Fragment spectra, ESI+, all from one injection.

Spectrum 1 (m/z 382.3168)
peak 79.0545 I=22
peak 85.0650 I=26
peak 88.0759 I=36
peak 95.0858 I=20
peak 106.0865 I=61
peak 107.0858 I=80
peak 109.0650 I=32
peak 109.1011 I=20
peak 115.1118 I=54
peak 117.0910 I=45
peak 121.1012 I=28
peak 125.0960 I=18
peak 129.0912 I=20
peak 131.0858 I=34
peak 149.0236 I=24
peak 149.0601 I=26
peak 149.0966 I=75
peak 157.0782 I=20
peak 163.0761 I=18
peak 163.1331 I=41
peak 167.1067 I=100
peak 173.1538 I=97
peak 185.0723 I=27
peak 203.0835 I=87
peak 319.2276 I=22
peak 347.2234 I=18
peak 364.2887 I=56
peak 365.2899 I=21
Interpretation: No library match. No formula scored well. By mass alone: 163.1331 C8H19O3+, 149.0966 C10H13O+, 131.0858 C10H11+, 129.0912 C7H13O2+, 121.1012 C9H13+, 109.1011 C8H13+, 109.0650 C7H9O+, 107.0858 C8H11+, 106.0865 C4H12NO2+, 95.0858 C7H11+, 88.0759 C4H10NO+, 85.0650 C5H9O+, 79.0545 C6H7+. Observed at 9.8 min.

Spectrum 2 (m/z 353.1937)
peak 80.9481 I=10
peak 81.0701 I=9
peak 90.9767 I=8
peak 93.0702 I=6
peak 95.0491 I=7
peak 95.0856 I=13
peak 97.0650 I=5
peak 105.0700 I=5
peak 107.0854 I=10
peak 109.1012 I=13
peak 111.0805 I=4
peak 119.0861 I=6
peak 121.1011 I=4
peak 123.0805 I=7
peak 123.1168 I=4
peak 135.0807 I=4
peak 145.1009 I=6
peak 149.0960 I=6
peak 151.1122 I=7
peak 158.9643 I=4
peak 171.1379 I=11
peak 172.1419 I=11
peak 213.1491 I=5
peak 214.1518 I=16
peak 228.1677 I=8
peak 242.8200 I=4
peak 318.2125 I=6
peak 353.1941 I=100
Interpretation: C17H30NaO6+; most likely C17H30O6 as [M+Na]+. No structure assigned. Likely class: Fatty Acyls. Another ion of the same compound would help confirm this. Observed at 9.9 min.
Fragment ions: 81.0701 = C6H9+ | 93.0702 = C7H9+ | 95.0491 = C6H7O+ | 95.0856 = C7H11+ | 97.0650 = C6H9O+ | 105.0700 = C8H9+ | 107.0854 = C8H11+ | 109.1012 = C8H13+ | 111.0805 = C7H11O+ | 119.0861 = C9H11+ | 121.1011 = C9H13+ | 123.0805 = C8H11O+ | 123.1168 = C9H15+ | 135.0807 = C9H11O+ | 145.1009 = C11H13+ | 149.0960 = C10H13O+ | 151.1122 = C10H15O+ | 171.1379 = C10H19O2+ | 213.1491 = C12H21O3+ | 353.1941 = C17H30NaO6+ precursor

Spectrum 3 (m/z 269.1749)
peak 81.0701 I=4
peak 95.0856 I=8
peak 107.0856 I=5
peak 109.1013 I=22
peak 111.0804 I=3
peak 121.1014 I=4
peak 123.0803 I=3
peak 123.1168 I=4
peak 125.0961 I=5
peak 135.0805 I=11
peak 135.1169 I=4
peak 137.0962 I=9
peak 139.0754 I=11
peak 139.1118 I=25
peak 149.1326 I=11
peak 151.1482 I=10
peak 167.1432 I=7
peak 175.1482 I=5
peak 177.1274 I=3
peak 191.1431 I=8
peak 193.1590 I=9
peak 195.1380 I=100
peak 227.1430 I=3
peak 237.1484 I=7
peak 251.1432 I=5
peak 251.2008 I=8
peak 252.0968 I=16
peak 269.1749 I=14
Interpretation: C15H25O4+; most likely C15H24O4 as [M+H]+. No structure assigned. Observed at 9.9 min.
Fragment ions: 95.0856 = C7H11+ | 107.0856 = C8H11+ | 109.1013 = C8H13+ | 121.1014 = C9H13+ | 123.1168 = C9H15+ | 125.0961 = C8H13O+ | 135.0805 = C9H11O+ | 137.0962 = C9H13O+ | 139.0754 = C8H11O2+ | 139.1118 = C9H15O+ | 149.1326 = C11H17+ | 151.1482 = C11H19+ | 167.1432 = C11H19O+ | 175.1482 = C13H19+ (C2H6O4 lost) | 191.1431 = C13H19O+ (C2H6O3 lost) | 193.1590 = C13H21O+ (C2H4O3 lost) | 195.1380 = C12H19O2+ (C3H6O2 lost) | 237.1484 = C14H21O3+ (CH4O lost) | 269.1749 = C15H25O4+ precursor

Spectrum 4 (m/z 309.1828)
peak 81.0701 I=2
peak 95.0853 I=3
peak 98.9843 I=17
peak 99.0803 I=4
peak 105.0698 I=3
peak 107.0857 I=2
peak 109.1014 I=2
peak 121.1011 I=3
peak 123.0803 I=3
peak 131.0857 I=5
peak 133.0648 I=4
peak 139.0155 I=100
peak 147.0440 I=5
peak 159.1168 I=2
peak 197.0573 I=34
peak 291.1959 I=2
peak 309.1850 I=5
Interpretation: Ion formula probably C14H30O5P+. Observed at 9.9 min.
Fragment ions: 98.9843 = H4O4P+ | 99.0803 = C6H11O+ | 131.0857 = C10H11+ | 139.0155 = C3H8O4P+ | 197.0573 = C6H14O5P+ | 309.1850 = C14H30O5P+ precursor

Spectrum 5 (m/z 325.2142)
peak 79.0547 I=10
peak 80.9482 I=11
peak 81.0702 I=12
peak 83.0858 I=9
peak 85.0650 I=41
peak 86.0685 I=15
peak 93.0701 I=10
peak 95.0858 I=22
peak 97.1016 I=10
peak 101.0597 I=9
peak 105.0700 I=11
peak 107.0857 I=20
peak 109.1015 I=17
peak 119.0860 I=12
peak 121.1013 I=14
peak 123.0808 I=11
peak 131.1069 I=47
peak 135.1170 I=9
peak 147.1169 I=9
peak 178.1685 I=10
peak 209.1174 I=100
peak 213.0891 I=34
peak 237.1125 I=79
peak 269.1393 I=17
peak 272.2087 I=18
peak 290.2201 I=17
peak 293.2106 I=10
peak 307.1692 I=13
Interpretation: Ion formula probably C15H34O5P+. A better scan would help confirm this. Observed at 10.2 min.

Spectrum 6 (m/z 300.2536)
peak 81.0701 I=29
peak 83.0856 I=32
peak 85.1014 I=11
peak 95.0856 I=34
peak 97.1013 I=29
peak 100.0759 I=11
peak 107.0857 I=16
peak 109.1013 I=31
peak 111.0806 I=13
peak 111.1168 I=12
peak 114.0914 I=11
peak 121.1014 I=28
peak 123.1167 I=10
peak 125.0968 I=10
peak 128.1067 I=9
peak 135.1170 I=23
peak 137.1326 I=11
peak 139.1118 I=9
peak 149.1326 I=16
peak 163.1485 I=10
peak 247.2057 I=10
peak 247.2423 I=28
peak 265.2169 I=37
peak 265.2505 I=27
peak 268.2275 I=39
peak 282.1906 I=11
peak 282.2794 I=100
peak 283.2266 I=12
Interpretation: The ion is C17H34NO3+. Observed at 10.3 min.
Fragment ions: 81.0701 = C6H9+ | 83.0856 = C6H11+ | 85.1014 = C6H13+ | 95.0856 = C7H11+ | 97.1013 = C7H13+ | 100.0759 = C5H10NO+ | 107.0857 = C8H11+ | 109.1013 = C8H13+ | 111.0806 = C7H11O+ | 111.1168 = C8H15+ | 114.0914 = C6H12NO+ | 121.1014 = C9H13+ | 123.1167 = C9H15+ | 125.0968 = C8H13O+ | 128.1067 = C7H14NO+ | 135.1170 = C10H15+ | 137.1326 = C10H17+ | 139.1118 = C9H15O+ | 149.1326 = C11H17+ | 163.1485 = C12H19+ | 247.2057 = C17H27O+ (2 H2O + NH3 lost) | 265.2169 = C17H29O2+ (H2O + NH3 lost) | 268.2275 = C16H30NO2+ (CH4O lost) | 283.2266 = C17H31O3+ (NH3 lost)

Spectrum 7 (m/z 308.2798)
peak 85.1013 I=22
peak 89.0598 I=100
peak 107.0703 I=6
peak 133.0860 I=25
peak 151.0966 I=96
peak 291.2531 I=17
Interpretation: Tentatively 2-[2-(2-decoxyethoxy)ethoxy]ethanol, CCCCCCCCCCOCCOCCOCCO or a related isomer (C16H34O4, [M+NH4]+). Likely class: Organooxygen compounds. Observed at 10.4 min.
Fragment ions: 85.1013 = C6H13+ | 107.0703 = C4H11O3+ | 151.0966 = C6H15O4+ | 291.2531 = C16H35O4+ (NH3 lost)
Ranked candidates for C16H34O4 [M+NH4]+: 2-[2-(2-decoxyethoxy)ethoxy]ethanol, CCCCCCCCCCOCCOCCOCCO (56%) | 2-[2-[2-(8-methylnonoxy)ethoxy]ethoxy]ethanol, CC(C)CCCCCCCOCCOCCOCCO (11%) | not listed (33%)

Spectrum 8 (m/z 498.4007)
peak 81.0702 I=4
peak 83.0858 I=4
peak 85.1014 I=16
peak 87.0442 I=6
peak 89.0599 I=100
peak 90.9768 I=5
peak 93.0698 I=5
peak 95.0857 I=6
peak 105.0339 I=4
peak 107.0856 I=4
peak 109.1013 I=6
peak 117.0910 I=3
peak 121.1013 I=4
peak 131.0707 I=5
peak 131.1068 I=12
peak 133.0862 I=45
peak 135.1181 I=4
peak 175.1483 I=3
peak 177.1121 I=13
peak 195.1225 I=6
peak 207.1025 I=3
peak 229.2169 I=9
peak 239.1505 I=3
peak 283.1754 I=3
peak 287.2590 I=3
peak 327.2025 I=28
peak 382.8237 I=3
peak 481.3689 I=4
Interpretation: Tentatively CCCCCCCCCCCOCCOCCOCCOCCOCCOCCOCCO or a related isomer (C25H52O8, [M+NH4]+). Likely class: Organooxygen compounds. Observed at 10.6 min.
Fragment ions: 85.1014 = C6H13+ | 87.0442 = C4H7O2+ | 89.0599 = C4H9O2+ | 93.0698 = C7H9+ | 95.0857 = C7H11+ | 105.0339 = C7H5O+ | 107.0856 = C8H11+ | 109.1013 = C8H13+ | 131.0707 = C6H11O3+ | 131.1068 = C7H15O2+ | 133.0862 = C6H13O3+ | 177.1121 = C8H17O4+ | 195.1225 = C8H19O5+ | 229.2169 = C14H29O2+ | 327.2025 = C14H31O8+

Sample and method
Source given for the study: environmental samples
Mass spectrometer: Q Exactive
Sample: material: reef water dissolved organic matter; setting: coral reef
Project: Moorea2021 Diel PearlJam Recharge
Accession: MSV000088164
